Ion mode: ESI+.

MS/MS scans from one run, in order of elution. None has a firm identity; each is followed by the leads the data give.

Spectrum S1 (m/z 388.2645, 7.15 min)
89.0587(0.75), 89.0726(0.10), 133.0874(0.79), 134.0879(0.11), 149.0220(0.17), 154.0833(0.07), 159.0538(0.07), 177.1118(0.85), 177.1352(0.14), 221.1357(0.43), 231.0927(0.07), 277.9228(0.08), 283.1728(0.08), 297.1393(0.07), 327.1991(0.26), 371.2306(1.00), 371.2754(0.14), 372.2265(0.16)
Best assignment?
Fragments with one fitting formula: 89.0726 C3H9N2O+, 89.0587 C4H9O2+. Commonly read as 89.0587 (polyethylene glycol unit), though other structures fit. No formula scored well. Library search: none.

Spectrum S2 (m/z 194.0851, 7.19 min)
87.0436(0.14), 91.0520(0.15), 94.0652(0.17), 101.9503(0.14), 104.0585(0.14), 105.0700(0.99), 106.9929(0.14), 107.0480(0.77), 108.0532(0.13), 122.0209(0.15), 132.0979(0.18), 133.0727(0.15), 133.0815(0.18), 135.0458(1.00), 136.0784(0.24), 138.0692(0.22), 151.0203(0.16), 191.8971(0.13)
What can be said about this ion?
Tentative composition C10H12NO3+. A better scan would help confirm this. (p = 0.78).
Structure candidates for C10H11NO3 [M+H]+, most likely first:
3-Carbamoyl-2-phenylpropionaldehyde, NC(=O)OCC(C=O)c1ccccc1 (0.10)
none of these (0.90)
Assigned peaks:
135.0458 = C8H7O2+
107.0480 = C7H7O+
105.0700 = C8H9+
94.0652 = C6H8N+
87.0436 = C4H7O2+

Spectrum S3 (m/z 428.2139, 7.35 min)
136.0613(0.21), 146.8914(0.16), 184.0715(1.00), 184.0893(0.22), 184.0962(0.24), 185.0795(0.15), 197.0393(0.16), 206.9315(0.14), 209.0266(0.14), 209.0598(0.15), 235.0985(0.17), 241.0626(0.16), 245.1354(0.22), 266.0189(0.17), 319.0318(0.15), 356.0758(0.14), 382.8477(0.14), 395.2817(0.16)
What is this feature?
Ranked ion formulas (unconfirmed): C21H34NO6S+ (score 0.11, explains 60%). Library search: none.

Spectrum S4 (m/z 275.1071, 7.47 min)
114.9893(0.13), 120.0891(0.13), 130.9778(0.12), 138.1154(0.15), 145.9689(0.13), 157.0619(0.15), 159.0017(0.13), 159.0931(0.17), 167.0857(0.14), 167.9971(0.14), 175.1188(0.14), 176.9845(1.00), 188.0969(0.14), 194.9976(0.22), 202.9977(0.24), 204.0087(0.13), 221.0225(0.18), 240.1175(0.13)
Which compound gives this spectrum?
No formula scored well. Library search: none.

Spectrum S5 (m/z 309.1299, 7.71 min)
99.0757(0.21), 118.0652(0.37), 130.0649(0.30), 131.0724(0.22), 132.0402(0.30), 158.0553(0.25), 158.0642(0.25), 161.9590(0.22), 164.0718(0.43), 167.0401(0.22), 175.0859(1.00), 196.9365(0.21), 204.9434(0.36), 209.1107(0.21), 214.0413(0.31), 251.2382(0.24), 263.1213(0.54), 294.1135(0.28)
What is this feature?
Losses from the precursor: CH2O2 to 263.1213. Ranked ion formulas (unconfirmed): C15H21N2O3S+ (score 0.49, explains 64%). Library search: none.

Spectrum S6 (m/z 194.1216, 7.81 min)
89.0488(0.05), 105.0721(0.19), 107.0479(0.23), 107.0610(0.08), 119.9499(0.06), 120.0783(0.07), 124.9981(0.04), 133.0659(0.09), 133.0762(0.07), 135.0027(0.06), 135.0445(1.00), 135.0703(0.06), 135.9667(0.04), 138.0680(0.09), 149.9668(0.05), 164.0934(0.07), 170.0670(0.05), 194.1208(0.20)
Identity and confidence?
Composition C11H16NO2+; not identified further. A better scan would help confirm this. (p = 0.96).
Assigned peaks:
135.0445 = C8H7O2+
133.0659 = C9H9O+
107.0479 = C7H7O+

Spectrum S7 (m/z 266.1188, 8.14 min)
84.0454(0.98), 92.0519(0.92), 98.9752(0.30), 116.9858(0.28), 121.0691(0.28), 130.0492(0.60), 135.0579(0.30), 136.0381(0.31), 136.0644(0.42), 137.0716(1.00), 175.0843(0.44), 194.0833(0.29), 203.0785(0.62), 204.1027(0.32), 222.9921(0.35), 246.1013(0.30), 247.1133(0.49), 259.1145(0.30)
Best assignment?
Fragments with one fitting formula: 84.0454 C4H6NO+. Commonly read as 84.0454 (glutamate or glutamine fragment), though other structures fit. No formula scored well. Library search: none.

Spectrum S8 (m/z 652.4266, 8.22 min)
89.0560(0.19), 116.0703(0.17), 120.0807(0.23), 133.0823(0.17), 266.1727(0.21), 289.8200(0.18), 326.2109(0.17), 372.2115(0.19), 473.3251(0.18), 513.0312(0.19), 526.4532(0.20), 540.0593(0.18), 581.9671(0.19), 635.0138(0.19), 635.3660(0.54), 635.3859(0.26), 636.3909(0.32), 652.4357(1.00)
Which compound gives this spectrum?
Tentative composition C32H62NO12+. The call may need more than this one scan.

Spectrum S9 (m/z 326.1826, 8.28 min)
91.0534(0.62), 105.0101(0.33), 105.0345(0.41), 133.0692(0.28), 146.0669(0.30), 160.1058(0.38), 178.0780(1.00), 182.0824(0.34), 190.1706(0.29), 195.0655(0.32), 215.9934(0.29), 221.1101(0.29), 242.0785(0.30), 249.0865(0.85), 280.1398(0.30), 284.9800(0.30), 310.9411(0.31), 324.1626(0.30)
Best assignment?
Losses from the precursor: C2H6O to 280.1398. No formula scored well. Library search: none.

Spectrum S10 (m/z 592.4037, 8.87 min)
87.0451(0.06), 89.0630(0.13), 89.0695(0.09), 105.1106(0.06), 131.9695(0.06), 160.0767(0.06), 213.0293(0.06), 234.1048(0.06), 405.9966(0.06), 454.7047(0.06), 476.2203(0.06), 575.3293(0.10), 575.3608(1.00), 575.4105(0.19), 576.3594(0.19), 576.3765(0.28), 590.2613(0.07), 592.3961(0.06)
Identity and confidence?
Fragments with one fitting formula: 89.0695 C3H9N2O+, 87.0451 C4H7O2+. No formula scored well. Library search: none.

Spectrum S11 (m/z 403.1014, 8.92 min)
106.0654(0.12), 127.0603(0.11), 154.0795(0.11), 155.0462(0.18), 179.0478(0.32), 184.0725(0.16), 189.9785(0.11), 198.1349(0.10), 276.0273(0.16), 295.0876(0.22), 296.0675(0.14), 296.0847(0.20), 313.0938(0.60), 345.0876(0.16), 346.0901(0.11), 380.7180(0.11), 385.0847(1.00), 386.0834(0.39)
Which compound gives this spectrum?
Losses from the precursor: H2O to 385.0847. No formula scored well. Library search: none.

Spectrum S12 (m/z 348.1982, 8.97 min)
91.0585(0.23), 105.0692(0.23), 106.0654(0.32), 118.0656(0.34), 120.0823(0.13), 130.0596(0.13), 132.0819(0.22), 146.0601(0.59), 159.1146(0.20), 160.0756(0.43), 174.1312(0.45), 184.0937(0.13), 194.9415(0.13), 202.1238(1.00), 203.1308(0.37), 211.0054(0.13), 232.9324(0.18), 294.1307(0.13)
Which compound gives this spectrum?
Ranked ion formulas (unconfirmed): C15H30N3O4S+ (score 0.08, explains 81%). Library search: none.

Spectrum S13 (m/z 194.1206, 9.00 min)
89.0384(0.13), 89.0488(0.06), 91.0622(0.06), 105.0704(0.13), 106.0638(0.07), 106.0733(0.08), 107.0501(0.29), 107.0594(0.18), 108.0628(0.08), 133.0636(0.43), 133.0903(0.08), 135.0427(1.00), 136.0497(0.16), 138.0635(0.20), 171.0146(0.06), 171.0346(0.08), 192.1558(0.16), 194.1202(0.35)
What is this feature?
Tentative composition C11H16NO2+. (p = 0.80).
Assigned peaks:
135.0427 = C8H7O2+
133.0636 = C9H9O+
107.0501 = C7H7O+
106.0638 = C7H8N+
105.0704 = C8H9+
89.0384 = C7H5+

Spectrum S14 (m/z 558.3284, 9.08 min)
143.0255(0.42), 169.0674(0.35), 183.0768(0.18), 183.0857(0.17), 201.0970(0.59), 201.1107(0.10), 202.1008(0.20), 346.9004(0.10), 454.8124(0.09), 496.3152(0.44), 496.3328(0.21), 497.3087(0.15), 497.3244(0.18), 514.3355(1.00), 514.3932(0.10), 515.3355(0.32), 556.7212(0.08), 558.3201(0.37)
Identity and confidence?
Losses from the precursor: CO2 to 514.3355. No formula scored well. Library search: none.

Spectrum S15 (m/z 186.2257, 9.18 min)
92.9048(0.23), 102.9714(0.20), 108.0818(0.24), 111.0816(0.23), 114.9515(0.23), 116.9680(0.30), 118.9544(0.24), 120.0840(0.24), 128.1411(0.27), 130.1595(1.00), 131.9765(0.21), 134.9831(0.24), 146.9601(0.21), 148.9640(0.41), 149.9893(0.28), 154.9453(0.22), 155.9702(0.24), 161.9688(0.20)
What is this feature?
No formula scored well. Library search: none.
